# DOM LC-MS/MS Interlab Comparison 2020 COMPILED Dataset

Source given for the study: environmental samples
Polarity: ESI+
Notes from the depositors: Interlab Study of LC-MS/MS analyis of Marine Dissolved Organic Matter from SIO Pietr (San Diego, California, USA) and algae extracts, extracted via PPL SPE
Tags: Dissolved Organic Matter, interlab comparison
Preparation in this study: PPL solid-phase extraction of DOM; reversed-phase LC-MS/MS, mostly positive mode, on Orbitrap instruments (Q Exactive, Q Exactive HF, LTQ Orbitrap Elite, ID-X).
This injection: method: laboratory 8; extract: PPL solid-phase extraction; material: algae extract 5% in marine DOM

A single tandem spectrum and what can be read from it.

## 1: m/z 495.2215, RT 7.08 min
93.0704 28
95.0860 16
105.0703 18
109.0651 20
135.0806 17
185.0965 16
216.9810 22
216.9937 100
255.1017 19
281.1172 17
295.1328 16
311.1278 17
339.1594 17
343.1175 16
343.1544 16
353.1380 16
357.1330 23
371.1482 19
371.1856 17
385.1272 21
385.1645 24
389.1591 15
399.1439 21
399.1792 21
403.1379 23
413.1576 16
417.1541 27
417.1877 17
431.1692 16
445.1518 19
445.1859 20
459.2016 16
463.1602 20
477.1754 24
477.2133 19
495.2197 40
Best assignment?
Neutral losses: H2O to 477.2133, 2 H2O to 459.2016. Low-mass fragments fit 135.0806 C9H11O+, 109.0651 C7H9O+, 105.0703 C8H9+, 95.0860 C7H11+, 93.0704 C7H9+. No confident formula. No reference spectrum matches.
